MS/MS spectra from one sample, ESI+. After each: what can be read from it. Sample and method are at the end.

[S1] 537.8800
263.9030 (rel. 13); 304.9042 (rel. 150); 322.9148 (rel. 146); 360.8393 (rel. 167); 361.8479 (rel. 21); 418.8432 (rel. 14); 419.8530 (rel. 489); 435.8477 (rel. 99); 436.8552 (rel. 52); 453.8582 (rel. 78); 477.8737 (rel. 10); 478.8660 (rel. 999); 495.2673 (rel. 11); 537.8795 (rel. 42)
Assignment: Reads as inorganic or metal-containing ion. Observed at 14.7 min.

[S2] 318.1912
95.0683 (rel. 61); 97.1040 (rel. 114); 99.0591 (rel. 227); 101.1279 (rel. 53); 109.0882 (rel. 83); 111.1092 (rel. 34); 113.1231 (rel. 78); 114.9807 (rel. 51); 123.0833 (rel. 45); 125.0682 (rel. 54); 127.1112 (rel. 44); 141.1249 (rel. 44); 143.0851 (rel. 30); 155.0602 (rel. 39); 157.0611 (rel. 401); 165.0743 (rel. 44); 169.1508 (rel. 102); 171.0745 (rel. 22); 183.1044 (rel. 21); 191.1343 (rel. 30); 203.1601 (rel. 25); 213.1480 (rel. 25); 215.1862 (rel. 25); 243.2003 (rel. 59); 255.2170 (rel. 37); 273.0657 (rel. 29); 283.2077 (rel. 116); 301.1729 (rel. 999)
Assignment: Ion formula C15H28NO6+; adduct and structure open. This scan alone may not settle the call. Some main peaks are unassigned, so the spectrum may be mixed. Observed at 14.5 min.

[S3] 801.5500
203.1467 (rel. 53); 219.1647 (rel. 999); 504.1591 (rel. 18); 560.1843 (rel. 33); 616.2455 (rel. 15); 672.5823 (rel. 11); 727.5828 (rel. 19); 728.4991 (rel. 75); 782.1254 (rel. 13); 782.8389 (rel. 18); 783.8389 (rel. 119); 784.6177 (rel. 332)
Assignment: Ion formula probably C48H73N4O6+. This scan alone may not settle the call. Some main peaks are unassigned, so the spectrum may be mixed. Observed at 14.5 min.

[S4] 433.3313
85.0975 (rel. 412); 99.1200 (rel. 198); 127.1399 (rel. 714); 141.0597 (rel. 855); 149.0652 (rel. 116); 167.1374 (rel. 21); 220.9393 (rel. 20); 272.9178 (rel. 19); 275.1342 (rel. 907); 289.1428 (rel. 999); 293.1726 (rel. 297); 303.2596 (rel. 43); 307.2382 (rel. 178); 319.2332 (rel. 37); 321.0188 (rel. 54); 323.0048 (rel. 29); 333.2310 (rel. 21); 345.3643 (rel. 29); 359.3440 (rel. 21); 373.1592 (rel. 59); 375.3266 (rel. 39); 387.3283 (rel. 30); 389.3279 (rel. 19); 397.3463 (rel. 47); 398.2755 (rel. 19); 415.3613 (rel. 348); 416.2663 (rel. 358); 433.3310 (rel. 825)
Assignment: Ion formula probably C27H45O4+. This scan alone may not settle the call. Some main peaks are unassigned, so the spectrum may be mixed. Observed at 14.7 min.

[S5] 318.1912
95.0851 (rel. 75) C7H11+; 97.0646 (rel. 482) C6H9O+; 99.0439 (rel. 999) C5H7O2+; 99.0808 (rel. 33); 101.0595 (rel. 131) C5H9O2+; 109.0646 (rel. 65) C7H9O+; 109.1008 (rel. 48) C8H13+; 111.0440 (rel. 51) C6H7O2+; 111.0805 (rel. 54) C7H11O+; 113.0595 (rel. 102) C6H9O2+; 115.0754 (rel. 371) C6H11O2+; 121.1017 (rel. 34); 123.0804 (rel. 107) C8H11O+ (loss of C7H17NO5); 125.0605 (rel. 47) C7H9O2+ (loss of C8H19NO4); 125.0955 (rel. 25); 127.0745 (rel. 63) C7H11O2+ (loss of C8H17NO4); 137.0965 (rel. 52) C9H13O+ (loss of C6H15NO5); 141.0914 (rel. 74) C8H13O2+ (loss of C7H15NO4); 143.0694 (rel. 28); 145.0493 (rel. 44) C6H9O4+ (loss of C9H19NO2); 157.0860 (rel. 305) C8H13O3+ (loss of C7H15NO3); 165.0914 (rel. 31); 169.0863 (rel. 60) C9H13O3+ (loss of C6H15NO3); 199.1317 (rel. 38); 257.9951 (rel. 33); 276.8178 (rel. 67); 294.8269 (rel. 49); 311.3889 (rel. 27)
Assignment: Ion C15H28NO6+, likely [M+NH4]+ of C15H24O6; structure open. Observed at 14.5 min.
Possible structures for C15H24O6 [M+NH4]+ (probability): 0.11 CC=COC1C(C2COC(C)(C)O2)OC2OC(C)(C)OC21; 0.89 other

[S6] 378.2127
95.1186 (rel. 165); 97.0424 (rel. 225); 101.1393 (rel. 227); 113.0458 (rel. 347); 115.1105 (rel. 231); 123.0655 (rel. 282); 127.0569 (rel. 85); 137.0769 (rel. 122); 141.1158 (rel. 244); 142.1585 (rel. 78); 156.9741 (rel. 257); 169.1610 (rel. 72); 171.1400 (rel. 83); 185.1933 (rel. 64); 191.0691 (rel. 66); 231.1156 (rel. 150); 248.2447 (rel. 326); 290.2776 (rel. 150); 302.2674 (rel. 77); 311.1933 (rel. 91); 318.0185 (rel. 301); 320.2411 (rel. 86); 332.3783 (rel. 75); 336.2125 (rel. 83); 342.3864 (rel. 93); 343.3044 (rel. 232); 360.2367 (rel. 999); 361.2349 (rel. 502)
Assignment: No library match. No confident formula. Fragments with one fitting formula: 142.1585 C9H20N+, 123.0655 C4H11O4+. Observed at 14.6 min.

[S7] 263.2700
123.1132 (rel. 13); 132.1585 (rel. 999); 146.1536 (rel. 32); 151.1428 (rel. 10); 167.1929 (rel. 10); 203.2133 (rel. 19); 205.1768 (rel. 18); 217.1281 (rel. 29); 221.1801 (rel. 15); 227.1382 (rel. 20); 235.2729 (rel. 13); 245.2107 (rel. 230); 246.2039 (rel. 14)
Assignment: Ion formula probably C14H35N2O2+. This scan alone may not settle the call. Some main peaks are unassigned, so the spectrum may be mixed. Observed at 14.9 min.

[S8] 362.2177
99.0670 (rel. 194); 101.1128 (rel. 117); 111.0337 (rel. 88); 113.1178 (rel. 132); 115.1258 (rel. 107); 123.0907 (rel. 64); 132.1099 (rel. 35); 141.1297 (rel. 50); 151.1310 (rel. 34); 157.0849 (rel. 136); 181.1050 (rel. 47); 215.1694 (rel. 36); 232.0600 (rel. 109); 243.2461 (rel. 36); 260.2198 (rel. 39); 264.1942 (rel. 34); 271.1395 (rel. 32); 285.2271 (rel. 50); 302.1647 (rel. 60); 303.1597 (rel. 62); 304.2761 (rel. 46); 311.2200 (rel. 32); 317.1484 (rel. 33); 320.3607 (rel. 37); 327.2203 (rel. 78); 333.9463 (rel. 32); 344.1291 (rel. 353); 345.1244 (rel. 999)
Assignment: Ion formula C17H32NO7+; adduct and structure open. This scan alone may not settle the call. Observed at 14.6 min.

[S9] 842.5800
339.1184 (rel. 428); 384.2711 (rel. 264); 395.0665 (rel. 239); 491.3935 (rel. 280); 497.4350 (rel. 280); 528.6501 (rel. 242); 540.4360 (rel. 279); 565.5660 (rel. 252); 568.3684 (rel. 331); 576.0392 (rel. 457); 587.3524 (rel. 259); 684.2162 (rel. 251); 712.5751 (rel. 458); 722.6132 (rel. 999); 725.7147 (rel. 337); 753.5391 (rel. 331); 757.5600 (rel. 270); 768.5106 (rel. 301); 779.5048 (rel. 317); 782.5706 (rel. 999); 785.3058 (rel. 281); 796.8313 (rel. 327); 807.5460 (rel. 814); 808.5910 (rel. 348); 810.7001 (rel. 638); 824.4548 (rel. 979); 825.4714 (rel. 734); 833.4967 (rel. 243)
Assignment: Ion formula probably C50H76N5O6+. Another ion of the same compound would help confirm this. Observed at 14.7 min.

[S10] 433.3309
98.9842 (rel. 100); 109.1023 (rel. 25); 132.1067 (rel. 26); 134.9851 (rel. 22); 149.0235 (rel. 999) C8H5O3+; 149.1336 (rel. 33); 195.1362 (rel. 28); 195.2155 (rel. 23); 227.9601 (rel. 20); 232.1573 (rel. 28); 313.8400 (rel. 24)
Assignment: Ion C27H45O4+, likely [M+H]+ of C27H44O4; structure open. This scan alone may not settle the call. Observed at 14.9 min.

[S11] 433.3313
97.0644 (rel. 40) C6H9O+; 98.9123 (rel. 21); 98.9841 (rel. 96); 111.0807 (rel. 44) C7H11O+; 114.1193 (rel. 25); 125.0965 (rel. 30); 127.0755 (rel. 32); 131.0646 (rel. 24); 149.0236 (rel. 999) C8H5O3+; 198.2099 (rel. 27); 230.8568 (rel. 26); 254.9621 (rel. 25); 281.1169 (rel. 23); 370.9591 (rel. 28)
Assignment: Tentatively 2-O-(6-methylheptyl) 1-O-undecyl benzene-1,2-dicarboxylate, CCCCCCCCCCCOC(=O)c1ccccc1C(=O)OCCCCCC(C)C or a related isomer (C27H44O4, [M+H]+). Observed at 14.6 min.

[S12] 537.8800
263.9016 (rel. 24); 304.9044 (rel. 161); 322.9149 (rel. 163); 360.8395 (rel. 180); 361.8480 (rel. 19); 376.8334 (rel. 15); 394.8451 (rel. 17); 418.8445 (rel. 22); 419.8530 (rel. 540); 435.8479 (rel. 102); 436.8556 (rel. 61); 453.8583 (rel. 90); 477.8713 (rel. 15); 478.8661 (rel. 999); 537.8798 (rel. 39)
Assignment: Reads as inorganic or metal-containing ion. Observed at 14.9 min.

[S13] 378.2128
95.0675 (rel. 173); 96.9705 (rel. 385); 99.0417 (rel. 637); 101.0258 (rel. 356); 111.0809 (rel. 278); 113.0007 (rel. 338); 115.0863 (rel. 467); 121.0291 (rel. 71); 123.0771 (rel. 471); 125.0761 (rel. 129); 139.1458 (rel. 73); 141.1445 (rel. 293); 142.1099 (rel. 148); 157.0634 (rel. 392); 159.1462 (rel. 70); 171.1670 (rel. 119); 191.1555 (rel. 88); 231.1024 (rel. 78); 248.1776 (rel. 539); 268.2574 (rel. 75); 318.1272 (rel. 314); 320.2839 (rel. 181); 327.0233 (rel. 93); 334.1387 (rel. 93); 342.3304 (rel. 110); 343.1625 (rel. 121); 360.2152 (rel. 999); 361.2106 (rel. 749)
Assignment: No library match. No confident formula. Fragments with one fitting formula: 115.0863 C5H11N2O+, 111.0809 C7H11O+. Observed at 14.8 min.

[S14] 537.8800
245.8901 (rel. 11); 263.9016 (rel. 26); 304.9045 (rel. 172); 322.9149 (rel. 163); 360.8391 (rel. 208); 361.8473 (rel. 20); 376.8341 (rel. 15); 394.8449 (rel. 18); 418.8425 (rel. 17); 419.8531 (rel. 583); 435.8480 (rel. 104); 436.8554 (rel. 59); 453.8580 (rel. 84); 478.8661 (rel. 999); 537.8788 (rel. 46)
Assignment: Reads as inorganic or metal-containing ion. Observed at 15.1 min.

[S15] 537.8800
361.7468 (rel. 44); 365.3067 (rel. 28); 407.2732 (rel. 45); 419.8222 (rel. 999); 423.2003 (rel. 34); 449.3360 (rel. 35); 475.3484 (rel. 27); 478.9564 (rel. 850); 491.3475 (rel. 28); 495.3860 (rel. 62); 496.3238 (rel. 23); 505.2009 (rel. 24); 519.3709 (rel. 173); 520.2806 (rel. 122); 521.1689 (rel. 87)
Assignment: Reads as inorganic or metal-containing ion. Observed at 14.7 min.

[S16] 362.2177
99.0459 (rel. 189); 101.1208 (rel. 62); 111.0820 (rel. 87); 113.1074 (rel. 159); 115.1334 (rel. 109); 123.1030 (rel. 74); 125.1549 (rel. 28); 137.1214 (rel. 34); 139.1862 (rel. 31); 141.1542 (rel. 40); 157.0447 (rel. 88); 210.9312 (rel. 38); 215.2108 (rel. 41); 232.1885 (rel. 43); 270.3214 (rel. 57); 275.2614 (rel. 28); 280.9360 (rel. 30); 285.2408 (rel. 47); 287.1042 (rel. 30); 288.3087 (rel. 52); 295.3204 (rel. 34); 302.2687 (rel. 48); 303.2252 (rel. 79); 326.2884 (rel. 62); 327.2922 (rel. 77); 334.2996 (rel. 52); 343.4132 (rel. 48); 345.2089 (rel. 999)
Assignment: Ion formula C17H32NO7+; adduct and structure open. This scan alone may not settle the call. Observed at 15.0 min.

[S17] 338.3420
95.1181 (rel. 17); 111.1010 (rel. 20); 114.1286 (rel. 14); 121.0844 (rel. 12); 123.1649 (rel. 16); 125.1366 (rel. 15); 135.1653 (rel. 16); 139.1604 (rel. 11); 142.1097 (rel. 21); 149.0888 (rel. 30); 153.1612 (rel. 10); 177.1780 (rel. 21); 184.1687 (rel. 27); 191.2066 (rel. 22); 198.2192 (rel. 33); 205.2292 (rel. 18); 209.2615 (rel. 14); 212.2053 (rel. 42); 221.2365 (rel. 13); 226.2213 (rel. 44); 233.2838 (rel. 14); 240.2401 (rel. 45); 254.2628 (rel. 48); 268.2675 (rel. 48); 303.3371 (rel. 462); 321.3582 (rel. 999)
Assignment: Ion formula C22H44NO+; adduct and structure open. This scan alone may not settle the call. Some main peaks are unassigned, so the spectrum may be mixed. Observed at 14.6 min.

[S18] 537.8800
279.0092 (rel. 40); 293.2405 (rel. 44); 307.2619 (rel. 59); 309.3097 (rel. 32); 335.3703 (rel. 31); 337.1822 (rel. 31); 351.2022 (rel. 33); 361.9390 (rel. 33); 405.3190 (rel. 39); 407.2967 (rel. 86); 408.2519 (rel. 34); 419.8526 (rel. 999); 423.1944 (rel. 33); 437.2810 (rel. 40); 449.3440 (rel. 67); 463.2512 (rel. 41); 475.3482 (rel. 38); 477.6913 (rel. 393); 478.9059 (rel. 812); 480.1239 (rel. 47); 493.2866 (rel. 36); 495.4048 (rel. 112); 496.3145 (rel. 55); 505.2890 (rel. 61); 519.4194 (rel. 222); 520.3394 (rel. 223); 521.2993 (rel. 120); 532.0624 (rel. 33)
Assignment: Reads as inorganic or metal-containing ion. This scan alone may not settle the call. Observed at 14.5 min.

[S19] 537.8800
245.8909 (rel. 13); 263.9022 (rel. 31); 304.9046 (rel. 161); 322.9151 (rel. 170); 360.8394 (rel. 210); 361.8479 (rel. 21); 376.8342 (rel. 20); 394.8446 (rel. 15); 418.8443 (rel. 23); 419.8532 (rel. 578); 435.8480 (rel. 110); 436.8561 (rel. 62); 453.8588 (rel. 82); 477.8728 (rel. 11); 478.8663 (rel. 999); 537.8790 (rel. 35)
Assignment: Reads as inorganic or metal-containing ion. Observed at 14.5 min.

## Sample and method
Species: Homo sapiens
Instrument: LTQ Velos ETD
Method: LC-MS/MS lipidomics positive mode
Clinical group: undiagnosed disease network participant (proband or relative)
Material: blood plasma
Study: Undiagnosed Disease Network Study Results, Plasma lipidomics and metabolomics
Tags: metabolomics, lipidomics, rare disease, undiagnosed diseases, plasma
